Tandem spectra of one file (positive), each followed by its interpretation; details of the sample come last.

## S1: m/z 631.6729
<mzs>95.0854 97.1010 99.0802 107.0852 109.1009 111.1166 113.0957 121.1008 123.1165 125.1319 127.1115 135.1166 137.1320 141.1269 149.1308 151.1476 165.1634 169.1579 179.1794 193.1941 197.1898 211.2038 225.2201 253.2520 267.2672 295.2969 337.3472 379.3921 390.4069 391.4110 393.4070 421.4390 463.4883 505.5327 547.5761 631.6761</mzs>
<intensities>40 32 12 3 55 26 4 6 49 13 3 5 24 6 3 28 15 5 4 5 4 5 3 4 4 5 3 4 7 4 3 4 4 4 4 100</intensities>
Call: Tentative composition C44H87O+. Retention 70.5 min.
Assigned peaks: 95.0854 C7H11+; 97.1010 C7H13+; 99.0802 C6H11O+; 107.0852 C8H11+; 109.1009 C8H13+; 111.1166 C8H15+; 113.0957 C7H13O+; 121.1008 C9H13+; 123.1165 C9H15+; 125.1319 C9H17+; 127.1115 C8H15O+; 135.1166 C10H15+; 137.1320 C10H17+; 141.1269 C9H17O+; 151.1476 C11H19+; 165.1634 C12H21+; 169.1579 C11H21O+; 179.1794 C13H23+; 193.1941 C14H25+; 197.1898 C13H25O+; 225.2201 C15H29O+; 253.2520 C17H33O+; 267.2672 C18H35O+; 337.3472 C23H45O+; 379.3921 C26H51O+; 393.4070 C27H53O+; 421.4390 C29H57O+; 463.4883 C32H63O+; 505.5327 C35H69O+; 631.6761 precursor

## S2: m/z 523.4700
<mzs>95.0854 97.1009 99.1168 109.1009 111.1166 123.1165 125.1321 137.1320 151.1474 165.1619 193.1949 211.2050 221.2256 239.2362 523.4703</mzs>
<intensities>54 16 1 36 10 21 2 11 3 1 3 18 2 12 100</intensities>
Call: Tentative composition C33H63O4+. Retention 70.8 min.
Assigned peaks: 95.0854 C7H11+; 97.1009 C7H13+; 109.1009 C8H13+; 111.1166 C8H15+; 123.1165 C9H15+; 137.1320 C10H17+; 151.1474 C11H19+; 193.1949 C14H25+; 211.2050 C14H27O+; 239.2362 C16H31O+; 523.4703 precursor

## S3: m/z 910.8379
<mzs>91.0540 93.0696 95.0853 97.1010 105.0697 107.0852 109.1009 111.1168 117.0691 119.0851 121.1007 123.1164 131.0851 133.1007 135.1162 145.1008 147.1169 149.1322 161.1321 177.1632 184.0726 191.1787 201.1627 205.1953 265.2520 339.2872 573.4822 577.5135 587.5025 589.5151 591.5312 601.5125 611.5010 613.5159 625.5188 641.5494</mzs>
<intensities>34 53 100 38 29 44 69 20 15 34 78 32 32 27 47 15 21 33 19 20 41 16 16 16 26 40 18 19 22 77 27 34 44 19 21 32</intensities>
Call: Fragments with one fitting formula: 161.1321 C12H17+, 149.1322 C11H17+, 147.1169 C11H15+, 145.1008 C11H13+, 135.1162 C10H15+, 133.1007 C10H13+, 131.0851 C10H11+, 123.1164 C9H15+, 121.1007 C9H13+, 119.0851 C9H11+, 117.0691 C9H9+, 111.1168 C8H15+, 109.1009 C8H13+, 107.0852 C8H11+, 105.0697 C8H9+, 97.1010 C7H13+, 95.0853 C7H11+, 93.0696 C7H9+, 91.0540 C7H7+. Commonly read as 91.0540 (benzyl or tropylium), though other structures fit. No formula scored well. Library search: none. Retention 70.5 min.

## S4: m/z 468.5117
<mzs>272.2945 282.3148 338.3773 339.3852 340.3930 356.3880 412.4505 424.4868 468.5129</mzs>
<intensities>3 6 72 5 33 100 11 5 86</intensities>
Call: Ion C31H66NO+, likely [M]+ of C31H66NO; structure open. Retention 70.3 min.
Assigned peaks: 282.3148 C19H40N+; 338.3773 C23H48N+; 340.3930 C23H50N+; 356.3880 C23H50NO+; 412.4505 C27H58NO+; 424.4868 C29H62N+; 468.5129 precursor

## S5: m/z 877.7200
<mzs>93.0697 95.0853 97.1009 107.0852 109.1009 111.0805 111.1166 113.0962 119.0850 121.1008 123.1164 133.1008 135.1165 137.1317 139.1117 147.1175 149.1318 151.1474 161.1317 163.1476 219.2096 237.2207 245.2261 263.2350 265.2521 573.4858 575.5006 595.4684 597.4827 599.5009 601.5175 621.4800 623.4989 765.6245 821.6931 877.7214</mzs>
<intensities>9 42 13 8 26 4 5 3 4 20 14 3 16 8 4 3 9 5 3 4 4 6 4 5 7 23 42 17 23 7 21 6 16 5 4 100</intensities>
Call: Ion C55H98NaO6+, likely [M+Na]+ of C55H98O6; structure open. Class: Glycerolipids. A better scan would help confirm this. Retention 70.2 min.
Assigned peaks: 93.0697 C7H9+; 95.0853 C7H11+; 97.1009 C7H13+; 107.0852 C8H11+; 109.1009 C8H13+; 111.0805 C7H11O+; 111.1166 C8H15+; 113.0962 C7H13O+; 119.0850 C9H11+; 121.1008 C9H13+; 123.1164 C9H15+; 133.1008 C10H13+; 135.1165 C10H15+; 137.1317 C10H17+; 139.1117 C9H15O+; 147.1175 C11H15+; 149.1318 C11H17+; 151.1474 C11H19+; 161.1317 C12H17+; 163.1476 C12H19+; 219.2096 C16H27+; 237.2207 C16H29O+; 245.2261 C18H29+; 265.2521 C18H33O+; 621.4800 C39H66NaO4+; 821.6931 C52H94NaO5+; 877.7214 precursor

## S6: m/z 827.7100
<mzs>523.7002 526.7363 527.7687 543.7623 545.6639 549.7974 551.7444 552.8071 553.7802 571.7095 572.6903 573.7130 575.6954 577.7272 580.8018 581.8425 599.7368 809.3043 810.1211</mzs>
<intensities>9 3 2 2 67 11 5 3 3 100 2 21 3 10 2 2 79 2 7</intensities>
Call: Composition C51H96NaO6+; not identified further. A better scan would help confirm this. Retention 70.7 min.

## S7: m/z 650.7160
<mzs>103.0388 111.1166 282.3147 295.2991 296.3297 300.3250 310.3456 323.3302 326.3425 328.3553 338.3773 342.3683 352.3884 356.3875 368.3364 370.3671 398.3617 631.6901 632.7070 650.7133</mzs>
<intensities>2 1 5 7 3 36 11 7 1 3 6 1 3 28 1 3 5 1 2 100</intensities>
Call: Tentative formulas, best first: C44H92NO+ (score 0.82, explains 76%). The first would be C44H91NO as [M+H]+. Assuming C44H92NO+: main product ions: 632.7070 C44H90N+, 356.3875 C23H50NO+, 338.3773 C23H48N+, 328.3553 C21H46NO+, 323.3302 C22H43O+, 310.3456 C21H44N+, 300.3250 C19H42NO+, 296.3297 C20H42N+, 295.2991 C20H39O+, 282.3147 C19H40N+. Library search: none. Retention 70.4 min.

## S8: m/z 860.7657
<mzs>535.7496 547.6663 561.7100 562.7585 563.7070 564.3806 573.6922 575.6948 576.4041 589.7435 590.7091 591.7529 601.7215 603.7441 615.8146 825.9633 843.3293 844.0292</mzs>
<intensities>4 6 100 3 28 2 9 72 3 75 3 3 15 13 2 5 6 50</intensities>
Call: Composition C54H102NO6+; not identified further. A better scan would help confirm this. Retention 70.3 min.

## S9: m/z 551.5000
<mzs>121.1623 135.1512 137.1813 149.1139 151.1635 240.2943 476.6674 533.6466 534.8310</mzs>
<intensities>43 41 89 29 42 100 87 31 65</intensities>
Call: Tentative composition C35H67O4+. A better scan would help confirm this. Retention 70.7 min.

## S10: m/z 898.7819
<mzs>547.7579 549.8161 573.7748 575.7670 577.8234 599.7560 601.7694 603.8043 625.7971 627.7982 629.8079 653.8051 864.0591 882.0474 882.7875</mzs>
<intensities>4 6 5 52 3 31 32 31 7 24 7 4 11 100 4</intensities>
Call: Tentative composition C57H104NO6+. Some main peaks are unassigned, so the spectrum may be mixed. Retention 70.6 min.

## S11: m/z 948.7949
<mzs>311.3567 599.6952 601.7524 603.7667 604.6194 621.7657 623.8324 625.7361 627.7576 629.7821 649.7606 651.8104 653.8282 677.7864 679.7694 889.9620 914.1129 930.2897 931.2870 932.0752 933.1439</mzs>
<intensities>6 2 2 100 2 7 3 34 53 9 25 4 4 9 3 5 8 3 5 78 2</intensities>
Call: Tentative composition C61H106NO6+. A better scan would help confirm this. Retention 70.5 min.

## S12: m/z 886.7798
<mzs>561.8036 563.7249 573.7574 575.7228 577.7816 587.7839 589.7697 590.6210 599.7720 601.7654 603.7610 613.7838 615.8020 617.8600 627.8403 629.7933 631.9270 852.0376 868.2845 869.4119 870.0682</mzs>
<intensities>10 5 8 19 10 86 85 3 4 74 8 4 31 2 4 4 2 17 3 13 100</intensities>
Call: Composition C56H104NO6+; not identified further. A better scan would help confirm this. Retention 70.6 min.

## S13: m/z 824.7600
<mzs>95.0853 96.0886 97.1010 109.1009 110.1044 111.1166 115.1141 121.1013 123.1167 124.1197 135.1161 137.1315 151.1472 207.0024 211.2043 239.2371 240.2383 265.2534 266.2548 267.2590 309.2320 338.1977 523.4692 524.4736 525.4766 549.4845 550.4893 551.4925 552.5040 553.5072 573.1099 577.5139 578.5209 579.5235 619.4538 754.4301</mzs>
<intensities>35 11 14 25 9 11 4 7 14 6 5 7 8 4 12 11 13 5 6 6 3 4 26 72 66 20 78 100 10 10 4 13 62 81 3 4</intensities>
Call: Fragments with one fitting formula: 151.1472 C11H19+, 137.1315 C10H17+, 123.1167 C9H15+, 121.1013 C9H13+, 111.1166 C8H15+, 109.1009 C8H13+, 97.1010 C7H13+, 95.0853 C7H11+. No formula scored well. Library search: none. Retention 70.6 min.

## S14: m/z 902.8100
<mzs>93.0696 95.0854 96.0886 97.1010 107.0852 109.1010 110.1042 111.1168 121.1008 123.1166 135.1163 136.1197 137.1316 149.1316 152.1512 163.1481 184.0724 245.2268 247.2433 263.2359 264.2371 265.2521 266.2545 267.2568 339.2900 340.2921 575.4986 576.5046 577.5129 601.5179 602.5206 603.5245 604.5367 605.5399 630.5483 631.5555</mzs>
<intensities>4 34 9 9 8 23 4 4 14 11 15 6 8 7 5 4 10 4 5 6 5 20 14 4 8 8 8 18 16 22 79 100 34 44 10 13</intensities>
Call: Tentative composition C57H108NO6+. Class: Glycerolipids. A better scan would help confirm this. Retention 70.8 min.
Assigned peaks: 93.0696 C7H9+; 95.0854 C7H11+; 97.1010 C7H13+; 107.0852 C8H11+; 109.1010 C8H13+; 111.1168 C8H15+; 121.1008 C9H13+; 123.1166 C9H15+; 135.1163 C10H15+; 137.1316 C10H17+; 149.1316 C11H17+; 163.1481 C12H19+; 245.2268 C18H29+; 263.2359 C18H31O+; 265.2521 C18H33O+; 339.2900 C21H39O3+; 575.4986 C37H67O4+; 601.5179 C39H69O4+; 603.5245 C38H69NO4+•; 605.5399 C38H71NO4+•; 631.5555 C40H73NO4+•

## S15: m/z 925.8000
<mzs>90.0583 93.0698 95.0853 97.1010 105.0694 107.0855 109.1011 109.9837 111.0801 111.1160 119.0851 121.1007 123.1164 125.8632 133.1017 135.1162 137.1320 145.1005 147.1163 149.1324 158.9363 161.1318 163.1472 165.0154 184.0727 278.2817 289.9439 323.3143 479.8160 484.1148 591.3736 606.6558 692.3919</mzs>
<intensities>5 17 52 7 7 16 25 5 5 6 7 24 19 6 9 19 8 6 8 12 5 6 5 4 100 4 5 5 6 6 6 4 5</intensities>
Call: Fragments with one fitting formula: 163.1472 C12H19+, 161.1318 C12H17+, 149.1324 C11H17+, 147.1163 C11H15+, 145.1005 C11H13+, 137.1320 C10H17+, 135.1162 C10H15+, 133.1017 C10H13+, 123.1164 C9H15+, 121.1007 C9H13+, 119.0851 C9H11+, 111.1160 C8H15+, 109.1011 C8H13+, 107.0855 C8H11+, 105.0694 C8H9+, 97.1010 C7H13+, 95.0853 C7H11+, 93.0698 C7H9+. No formula scored well. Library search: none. Retention 70.5 min.

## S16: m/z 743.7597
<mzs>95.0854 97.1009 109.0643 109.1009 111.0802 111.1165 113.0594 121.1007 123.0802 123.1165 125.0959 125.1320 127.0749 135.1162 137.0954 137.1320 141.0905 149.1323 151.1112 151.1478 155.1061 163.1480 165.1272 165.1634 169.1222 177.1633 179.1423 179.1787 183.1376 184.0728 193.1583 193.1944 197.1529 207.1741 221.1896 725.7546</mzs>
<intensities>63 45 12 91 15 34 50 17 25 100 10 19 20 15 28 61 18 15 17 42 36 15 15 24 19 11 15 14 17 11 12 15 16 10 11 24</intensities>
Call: Tentative formulas, best first: C51H99O2+ (score 0.80, explains 100%). The first would be C51H98O2 as [M+H]+. Assuming C51H99O2+: main product ions: 725.7546 C51H97O+, 221.1896 C15H25O+, 207.1741 C14H23O+, 197.1529 C12H21O2+, 193.1944 C14H25+, 193.1583 C13H21O+, 183.1376 C11H19O2+, 179.1787 C13H23+, 179.1423 C12H19O+, 177.1633 C13H21+, 169.1222 C10H17O2+, 165.1634 C12H21+, 165.1272 C11H17O+, 163.1480 C12H19+, 155.1061 C9H15O2+, 151.1478 C11H19+, 151.1112 C10H15O+, 149.1323 C11H17+, 141.0905 C8H13O2+, 137.1320 C10H17+, 137.0954 C9H13O+, 135.1162 C10H15+, 127.0749 C7H11O2+, 125.1320 C9H17+, 125.0959 C8H13O+, 123.1165 C9H15+, 123.0802 C8H11O+, 121.1007 C9H13+, 113.0594 C6H9O2+, 111.1165 C8H15+, 111.0802 C7H11O+, 109.1009 C8H13+, 109.0643 C7H9O+, 97.1009 C7H13+, 95.0854 C7H11+. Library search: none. Retention 70.4 min.

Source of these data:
Source: Homo sapiens
MS platform: LTQ Orbitrap Velos
Study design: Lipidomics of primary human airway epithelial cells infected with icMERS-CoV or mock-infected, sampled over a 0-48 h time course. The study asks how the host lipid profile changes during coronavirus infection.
Run details: treatment: icMERS-CoV infection; material: primary human airway epithelial cells; method: lipidomics LC-MS/MS positive mode, HSS T3 column, LTQ Orbitrap Velos; time: 12 h
Project: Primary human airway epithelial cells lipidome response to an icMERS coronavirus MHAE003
